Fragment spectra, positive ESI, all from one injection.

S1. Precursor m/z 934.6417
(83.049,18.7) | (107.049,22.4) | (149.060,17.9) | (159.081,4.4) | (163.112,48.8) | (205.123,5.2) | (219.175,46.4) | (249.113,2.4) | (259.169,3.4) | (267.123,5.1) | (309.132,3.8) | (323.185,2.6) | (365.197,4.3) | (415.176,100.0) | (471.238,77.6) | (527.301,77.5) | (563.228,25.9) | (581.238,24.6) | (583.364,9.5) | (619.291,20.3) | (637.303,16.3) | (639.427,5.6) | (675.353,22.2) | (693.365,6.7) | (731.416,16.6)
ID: [M+NH4]+ of C56H84O10, probably CC(C)(C)c1cc(CCC(=O)OCC(CO)(COC(=O)CCc2cc(C(C)(C)C)c(O)c(C(C)(C)C)c2)COC(=O)CCc2cc(C(C)(C)C)c(O)c(C(C)(C)C)c2)cc(C(C)(C)C)c1O. Eluted at 6.0 min.
Peak formulas, by exact mass: 693.365 = C40H53O10+ | 639.427 = C39H59O7+ | 637.303 = C36H45O10+ | 583.364 = C35H51O7+ | 581.238 = C32H37O10+ | 527.301 = C31H43O7+ | 471.238 = C27H35O7+ | 415.176 = C23H27O7+ | 365.197 = C20H29O6+ | 267.123 = C14H19O5+ | 219.175 = C15H23O+ from *Cc1cc(C(C)(C)C)c(O)c(C(C)(C)C)c1 | 205.123 = C13H17O2+ | 163.112 = C11H15O+ | 159.081 = C11H11O+ | 149.060 = C9H9O2+ | 107.049 = C7H7O+ hydroxybenzyl | 83.049 = C5H7O+
Structure candidates for C56H84O10 [M+NH4]+, most likely first: 0.75 CC(C)(C)c1cc(CCC(=O)OCC(CO)(COC(=O)CCc2cc(C(C)(C)C)c(O)c(C(C)(C)C)c2)COC(=O)CCc2cc(C(C)(C)C)c(O)c(C(C)(C)C)c2)cc(C(C)(C)C)c1O | 0.25 none of these

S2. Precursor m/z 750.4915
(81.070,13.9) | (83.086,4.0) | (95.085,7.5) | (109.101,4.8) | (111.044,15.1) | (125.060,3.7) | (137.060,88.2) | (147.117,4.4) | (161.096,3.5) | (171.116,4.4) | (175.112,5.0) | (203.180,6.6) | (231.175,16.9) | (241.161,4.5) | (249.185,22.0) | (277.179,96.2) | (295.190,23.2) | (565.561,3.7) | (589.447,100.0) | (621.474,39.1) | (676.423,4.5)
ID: Low-mass fragments fit 95.085 C7H11+, 81.070 C6H9+. Eluted at 5.7 min.

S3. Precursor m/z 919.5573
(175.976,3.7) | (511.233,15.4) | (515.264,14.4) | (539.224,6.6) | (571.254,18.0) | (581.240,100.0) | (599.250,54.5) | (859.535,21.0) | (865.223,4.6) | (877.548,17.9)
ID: Tentative composition C55H75N4O8+. Eluted at 5.8 min.
Peak formulas, by exact mass: 877.548 = C53H73N4O7+ loss of C2H2O | 859.535 = C53H71N4O6+ loss of C2H4O2 | 599.250 = C33H35N4O7+ | 581.240 = C33H33N4O6+ | 571.254 = C32H35N4O6+

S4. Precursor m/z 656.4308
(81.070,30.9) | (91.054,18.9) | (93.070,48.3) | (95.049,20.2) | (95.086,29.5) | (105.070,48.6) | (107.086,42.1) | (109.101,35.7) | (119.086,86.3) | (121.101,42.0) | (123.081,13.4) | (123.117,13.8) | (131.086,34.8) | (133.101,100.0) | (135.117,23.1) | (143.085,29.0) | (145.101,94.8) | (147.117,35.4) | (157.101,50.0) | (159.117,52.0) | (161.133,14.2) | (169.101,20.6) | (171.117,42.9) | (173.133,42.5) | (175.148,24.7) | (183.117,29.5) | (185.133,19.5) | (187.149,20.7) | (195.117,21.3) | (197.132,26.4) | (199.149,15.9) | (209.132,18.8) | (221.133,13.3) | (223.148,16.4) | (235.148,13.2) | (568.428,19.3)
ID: Formula candidates: C42H58NO5+ (score 0.34, explains 100%). Low-mass fragments fit 173.133 C13H17+, 171.117 C13H15+, 169.101 C13H13+, 161.133 C12H17+, 159.117 C12H15+, 157.101 C12H13+, 147.117 C11H15+, 145.101 C11H13+, 143.085 C11H11+, 135.117 C10H15+, 133.101 C10H13+, 131.086 C10H11+, 123.117 C9H15+, 123.081 C8H11O+, 121.101 C9H13+, 119.086 C9H11+, 109.101 C8H13+, 107.086 C8H11+, 105.070 C8H9+, 95.086 C7H11+, 93.070 C7H9+, 91.054 C7H7+, 81.070 C6H9+. Eluted at 6.0 min.

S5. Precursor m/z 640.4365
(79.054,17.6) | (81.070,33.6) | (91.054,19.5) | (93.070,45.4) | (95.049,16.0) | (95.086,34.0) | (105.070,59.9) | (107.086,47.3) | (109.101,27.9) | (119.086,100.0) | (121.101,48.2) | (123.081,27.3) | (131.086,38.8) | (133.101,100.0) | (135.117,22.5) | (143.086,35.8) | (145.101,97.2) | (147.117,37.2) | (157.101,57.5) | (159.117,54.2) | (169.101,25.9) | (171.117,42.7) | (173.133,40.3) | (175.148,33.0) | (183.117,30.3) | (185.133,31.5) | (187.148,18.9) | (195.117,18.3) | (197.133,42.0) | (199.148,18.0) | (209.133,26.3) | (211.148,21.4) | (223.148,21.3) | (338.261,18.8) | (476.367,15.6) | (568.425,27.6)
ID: Tentative composition C42H58NO4+. Eluted at 6.0 min.
Peak formulas, by exact mass: 568.425 = C40H56O2+• | 476.367 = C33H48O2+• | 338.261 = C24H34O+• | 223.148 = C17H19+ | 211.148 = C16H19+ | 209.133 = C16H17+ | 199.148 = C15H19+ | 197.133 = C15H17+ | 195.117 = C15H15+ | 187.148 = C14H19+ | 185.133 = C14H17+ | 183.117 = C14H15+ | 175.148 = C13H19+ | 173.133 = C13H17+ | 171.117 = C13H15+ | 169.101 = C13H13+ | 159.117 = C12H15+ | 157.101 = C12H13+ | 147.117 = C11H15+ | 145.101 = C11H13+ | 143.086 = C11H11+ | 135.117 = C10H15+ | 133.101 = C10H13+ | 131.086 = C10H11+ | 123.081 = C8H11O+ | 121.101 = C9H13+ | 119.086 = C9H11+ | 109.101 = C8H13+ | 107.086 = C8H11+ | 105.070 = C8H9+ | 95.086 = C7H11+ | 95.049 = C6H7O+ | 93.070 = C7H9+ | 91.054 = C7H7+ | 81.070 = C6H9+ | 79.054 = C6H7+

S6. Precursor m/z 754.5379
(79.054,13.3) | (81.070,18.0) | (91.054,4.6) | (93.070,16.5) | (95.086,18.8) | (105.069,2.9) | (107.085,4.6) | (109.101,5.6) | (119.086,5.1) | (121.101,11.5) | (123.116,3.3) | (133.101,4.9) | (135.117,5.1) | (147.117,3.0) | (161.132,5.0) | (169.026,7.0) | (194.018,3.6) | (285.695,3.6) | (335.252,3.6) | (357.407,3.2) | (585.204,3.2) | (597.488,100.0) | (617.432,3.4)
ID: Likely the lipid PA 39:5 (C42H73O8P, [M+NH4]+). Eluted at 5.8 min.
Peak formulas, by exact mass: 169.026 = C4H10O5P+ | 161.132 = C12H17+ | 135.117 = C10H15+ | 133.101 = C10H13+ | 121.101 = C9H13+ | 119.086 = C9H11+ | 109.101 = C8H13+ | 107.085 = C8H11+ | 95.086 = C7H11+ | 93.070 = C7H9+ | 91.054 = C7H7+ | 81.070 = C6H9+ | 79.054 = C6H7+

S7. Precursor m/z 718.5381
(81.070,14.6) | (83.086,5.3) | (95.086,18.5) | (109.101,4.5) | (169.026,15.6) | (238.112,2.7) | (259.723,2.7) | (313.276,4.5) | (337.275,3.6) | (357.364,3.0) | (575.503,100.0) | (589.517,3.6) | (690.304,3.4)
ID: [M+NH4]+ of C39H73O8P; a weak lead is 1-palmitoyl-2-linoleoyl-glycero-3-phosphoethanol, CCCCCC=CCC=CCCCCCCCC(=O)OC(COC(=O)CCCCCCCCCCCCCCC)COP(=O)(O)OCC or something close to it. Eluted at 6.0 min.
Peak formulas, by exact mass: 575.503 = C37H67O4+ | 169.026 = C4H10O5P+ | 109.101 = C8H13+ | 95.086 = C7H11+ | 83.086 = C6H11+ | 81.070 = C6H9+
Structure candidates for C39H73O8P [M+NH4]+, most likely first: 0.65 1-palmitoyl-2-linoleoyl-glycero-3-phosphoethanol, CCCCCC=CCC=CCCCCCCCC(=O)OC(COC(=O)CCCCCCCCCCCCCCC)COP(=O)(O)OCC | 0.10 CCCCCC=CCC=CCCCCCCCC(=O)OCC(COP(=O)(O)OCC)OC(=O)CCCCCCCCCCCCCCC | 0.03 CCCCCCCC=CCCCCCCCC(=O)OCC(COP(=O)(O)OCC)OC(=O)CCCCCCCC=CCCCCCCC | 0.22 none of these

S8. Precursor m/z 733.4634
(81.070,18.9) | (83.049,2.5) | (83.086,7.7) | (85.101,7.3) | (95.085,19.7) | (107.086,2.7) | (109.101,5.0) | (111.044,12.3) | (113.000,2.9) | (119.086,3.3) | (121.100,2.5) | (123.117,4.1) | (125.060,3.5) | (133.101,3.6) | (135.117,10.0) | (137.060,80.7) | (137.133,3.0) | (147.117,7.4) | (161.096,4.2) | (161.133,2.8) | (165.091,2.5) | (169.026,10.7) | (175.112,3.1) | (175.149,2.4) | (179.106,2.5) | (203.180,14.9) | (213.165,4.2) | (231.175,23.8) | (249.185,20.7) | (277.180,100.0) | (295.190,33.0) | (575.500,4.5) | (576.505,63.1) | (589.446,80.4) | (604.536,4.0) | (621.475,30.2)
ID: Formula candidates: C38H70O11P+ (score 0.09, explains 98%). Low-mass fragments fit 147.117 C11H15+, 135.117 C10H15+, 95.085 C7H11+, 85.101 C6H13+, 83.086 C6H11+, 81.070 C6H9+. Eluted at 5.8 min.

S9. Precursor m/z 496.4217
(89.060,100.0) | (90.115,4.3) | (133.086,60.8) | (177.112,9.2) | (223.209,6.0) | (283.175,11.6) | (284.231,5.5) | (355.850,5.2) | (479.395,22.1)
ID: C26H58NO7+; most likely C26H54O7 as [M+NH4]+. No structure assigned. Eluted at 5.7 min.
Peak formulas, by exact mass: 479.395 = C26H55O7+ loss of NH3 | 283.175 = C12H27O7+
Structure candidates for C26H54O7 [M+NH4]+, most likely first: 0.30 3,6,9,12,15,18-Hexaoxadotriacontan-1-ol, CCCCCCCCCCCCCCOCCOCCOCCOCCOCCOCCO | 0.07 CCCCCCCCCCCCC(C)OCCOCCOCCOCCOCCOCCO (in silico) | 0.63 none of these

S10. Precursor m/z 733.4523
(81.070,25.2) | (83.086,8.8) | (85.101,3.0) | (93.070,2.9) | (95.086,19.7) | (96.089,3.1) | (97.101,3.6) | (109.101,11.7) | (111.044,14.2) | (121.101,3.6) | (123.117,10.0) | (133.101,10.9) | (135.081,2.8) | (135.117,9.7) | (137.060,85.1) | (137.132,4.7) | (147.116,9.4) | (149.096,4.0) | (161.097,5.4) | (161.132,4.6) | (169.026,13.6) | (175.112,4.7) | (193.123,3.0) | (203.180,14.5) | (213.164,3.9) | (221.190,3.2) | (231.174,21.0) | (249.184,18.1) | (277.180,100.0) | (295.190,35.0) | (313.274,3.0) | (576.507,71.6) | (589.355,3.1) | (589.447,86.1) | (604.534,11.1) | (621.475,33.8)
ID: Low-mass fragments fit 147.116 C11H15+, 135.117 C10H15+, 133.101 C10H13+, 123.117 C9H15+, 109.101 C8H13+, 95.086 C7H11+, 83.086 C6H11+, 81.070 C6H9+. Eluted at 5.7 min.

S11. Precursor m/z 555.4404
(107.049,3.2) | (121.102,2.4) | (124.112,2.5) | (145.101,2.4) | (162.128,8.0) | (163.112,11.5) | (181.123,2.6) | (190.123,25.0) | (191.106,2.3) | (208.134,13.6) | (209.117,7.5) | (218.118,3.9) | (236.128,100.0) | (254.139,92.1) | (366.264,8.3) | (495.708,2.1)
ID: Tentative composition C31H59N2O6+. Eluted at 5.9 min.
Peak formulas, by exact mass: 366.264 = C21H36NO4+ | 254.139 = C13H20NO4+ | 236.128 = C13H18NO3+ | 209.117 = C12H17O3+ | 208.134 = C12H18NO2+ | 190.123 = C12H16NO+ | 163.112 = C11H15O+ | 162.128 = C11H16N+

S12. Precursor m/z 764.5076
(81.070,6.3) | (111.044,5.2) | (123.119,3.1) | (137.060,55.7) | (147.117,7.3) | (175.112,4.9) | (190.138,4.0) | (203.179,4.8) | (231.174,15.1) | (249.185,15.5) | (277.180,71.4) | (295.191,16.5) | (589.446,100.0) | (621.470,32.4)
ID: Low-mass fragments fit 147.117 C11H15+, 111.044 C6H7O2+, 81.070 C6H9+. Eluted at 5.8 min.

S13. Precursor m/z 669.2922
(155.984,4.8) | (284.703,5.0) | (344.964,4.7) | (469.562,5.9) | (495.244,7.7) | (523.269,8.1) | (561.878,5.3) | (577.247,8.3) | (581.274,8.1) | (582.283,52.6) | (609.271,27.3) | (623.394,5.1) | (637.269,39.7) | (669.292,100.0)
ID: C37H41N4O8+; most likely C37H40N4O8 as [M+H]+. No structure assigned. A better scan would help confirm this. Eluted at 5.8 min.
Peak formulas, by exact mass: 669.292 = C37H41N4O8+ (precursor) | 637.269 = C36H37N4O7+ loss of CH4O | 609.271 = C35H37N4O6+ loss of C2H4O2 | 577.247 = C34H33N4O5+ loss of C3H8O3

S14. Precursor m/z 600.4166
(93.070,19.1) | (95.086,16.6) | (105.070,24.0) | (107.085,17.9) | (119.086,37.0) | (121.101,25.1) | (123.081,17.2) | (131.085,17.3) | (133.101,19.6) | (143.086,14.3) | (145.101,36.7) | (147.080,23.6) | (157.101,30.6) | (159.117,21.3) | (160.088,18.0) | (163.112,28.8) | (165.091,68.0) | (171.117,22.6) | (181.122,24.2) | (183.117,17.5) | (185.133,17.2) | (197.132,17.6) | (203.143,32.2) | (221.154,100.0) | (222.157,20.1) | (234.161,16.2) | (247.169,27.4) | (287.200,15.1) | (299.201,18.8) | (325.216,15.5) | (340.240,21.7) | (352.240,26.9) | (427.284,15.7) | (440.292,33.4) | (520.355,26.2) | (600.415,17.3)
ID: Tentative composition C40H55O4+. What was isolated is the M+1 isotope of that ion. Eluted at 5.8 min.

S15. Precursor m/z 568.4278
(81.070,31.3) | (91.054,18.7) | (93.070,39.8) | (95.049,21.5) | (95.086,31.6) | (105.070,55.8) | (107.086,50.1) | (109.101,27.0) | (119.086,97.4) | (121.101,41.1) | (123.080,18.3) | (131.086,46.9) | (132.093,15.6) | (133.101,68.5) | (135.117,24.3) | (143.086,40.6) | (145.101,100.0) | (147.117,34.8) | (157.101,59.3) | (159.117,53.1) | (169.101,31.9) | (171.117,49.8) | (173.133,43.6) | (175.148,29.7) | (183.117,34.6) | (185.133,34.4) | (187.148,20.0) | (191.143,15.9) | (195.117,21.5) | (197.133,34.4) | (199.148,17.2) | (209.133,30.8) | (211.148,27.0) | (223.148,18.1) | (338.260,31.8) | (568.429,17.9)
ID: Formula candidates: C36H59NO2P+ (score 0.11, explains 100%). Low-mass fragments fit 173.133 C13H17+, 171.117 C13H15+, 169.101 C13H13+, 159.117 C12H15+, 157.101 C12H13+, 147.117 C11H15+, 145.101 C11H13+, 143.086 C11H11+, 135.117 C10H15+, 133.101 C10H13+, 131.086 C10H11+, 121.101 C9H13+, 119.086 C9H11+, 109.101 C8H13+, 107.086 C8H11+, 105.070 C8H9+, 95.086 C7H11+, 95.049 C6H7O+, 93.070 C7H9+, 91.054 C7H7+, 81.070 C6H9+. Eluted at 6.0 min.

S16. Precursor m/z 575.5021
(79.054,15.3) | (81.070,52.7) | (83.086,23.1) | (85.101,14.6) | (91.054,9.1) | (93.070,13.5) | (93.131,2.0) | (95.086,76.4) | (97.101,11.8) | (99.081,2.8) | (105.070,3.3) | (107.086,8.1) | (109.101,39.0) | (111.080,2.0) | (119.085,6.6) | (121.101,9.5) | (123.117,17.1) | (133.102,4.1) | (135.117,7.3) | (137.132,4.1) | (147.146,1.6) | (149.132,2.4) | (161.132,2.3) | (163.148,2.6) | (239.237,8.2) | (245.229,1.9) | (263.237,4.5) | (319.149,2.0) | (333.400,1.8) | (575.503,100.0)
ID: Formula candidates: C37H67O4+ (score 0.55, explains 100%). Under C37H67O4+: fragment formulas: 263.237 C18H31O+, 239.237 C16H31O+, 137.132 C10H17+, 135.117 C10H15+, 133.102 C10H13+, 123.117 C9H15+, 121.101 C9H13+, 119.085 C9H11+, 109.101 C8H13+, 107.086 C8H11+, 105.070 C8H9+, 97.101 C7H13+, 95.086 C7H11+, 93.070 C7H9+, 91.054 C7H7+, 85.101 C6H13+, 83.086 C6H11+, 81.070 C6H9+, 79.054 C6H7+. Eluted at 5.7 min.

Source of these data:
Source: Cucumis melo
Instrument: Q Exactive
Material: stem 2
Treatment: uninoculated control
Title: bacterized plants
Keywords: Bacterized plants
